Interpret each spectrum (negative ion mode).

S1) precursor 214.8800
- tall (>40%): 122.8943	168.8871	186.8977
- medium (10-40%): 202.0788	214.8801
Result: Reads as inorganic or metal-containing ion. Estimated probability 0.80.

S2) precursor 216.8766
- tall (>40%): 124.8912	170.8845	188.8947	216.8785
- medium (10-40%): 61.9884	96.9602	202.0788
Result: Reads as inorganic or metal-containing ion. Estimated probability 0.80.

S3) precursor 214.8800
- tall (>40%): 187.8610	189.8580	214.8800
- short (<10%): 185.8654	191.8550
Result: Reads as inorganic or metal-containing ion. Estimated probability 0.80.

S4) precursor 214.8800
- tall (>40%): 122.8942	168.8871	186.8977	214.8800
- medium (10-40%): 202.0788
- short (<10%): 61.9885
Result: Reads as inorganic or metal-containing ion. Estimated probability 0.80.

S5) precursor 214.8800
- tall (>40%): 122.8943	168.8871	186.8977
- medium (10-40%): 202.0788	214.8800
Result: Reads as inorganic or metal-containing ion. Estimated probability 0.80.

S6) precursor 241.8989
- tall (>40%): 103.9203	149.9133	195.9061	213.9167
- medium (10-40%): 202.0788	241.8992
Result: Reads as inorganic or metal-containing ion. Estimated probability 0.80.

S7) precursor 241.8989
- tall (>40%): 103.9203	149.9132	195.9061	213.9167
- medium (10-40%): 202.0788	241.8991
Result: Reads as inorganic or metal-containing ion. Estimated probability 0.80.

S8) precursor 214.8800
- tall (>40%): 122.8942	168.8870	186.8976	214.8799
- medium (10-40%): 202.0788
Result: Reads as inorganic or metal-containing ion. Estimated probability 0.80.

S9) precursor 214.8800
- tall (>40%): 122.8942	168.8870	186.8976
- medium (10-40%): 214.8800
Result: Reads as inorganic or metal-containing ion. Estimated probability 0.80.

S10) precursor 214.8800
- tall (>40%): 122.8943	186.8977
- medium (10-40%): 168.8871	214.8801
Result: Reads as inorganic or metal-containing ion. Estimated probability 0.80.

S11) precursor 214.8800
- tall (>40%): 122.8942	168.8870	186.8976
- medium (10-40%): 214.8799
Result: Reads as inorganic or metal-containing ion. Estimated probability 0.80.

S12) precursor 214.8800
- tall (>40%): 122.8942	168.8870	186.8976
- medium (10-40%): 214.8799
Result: Reads as inorganic or metal-containing ion. Estimated probability 0.80.

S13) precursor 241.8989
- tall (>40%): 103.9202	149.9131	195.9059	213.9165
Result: Reads as inorganic or metal-containing ion. Estimated probability 0.80.

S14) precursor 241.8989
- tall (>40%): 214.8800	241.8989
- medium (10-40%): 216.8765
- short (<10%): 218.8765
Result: Reads as inorganic or metal-containing ion. This scan alone may not settle the call. Estimated probability 0.78.

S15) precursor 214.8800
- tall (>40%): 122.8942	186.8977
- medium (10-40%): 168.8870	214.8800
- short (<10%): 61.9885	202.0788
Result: Reads as inorganic or metal-containing ion. Estimated probability 0.80.

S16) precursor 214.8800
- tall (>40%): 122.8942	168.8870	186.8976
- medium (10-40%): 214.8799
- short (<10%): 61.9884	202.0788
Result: Reads as inorganic or metal-containing ion. Estimated probability 0.80.
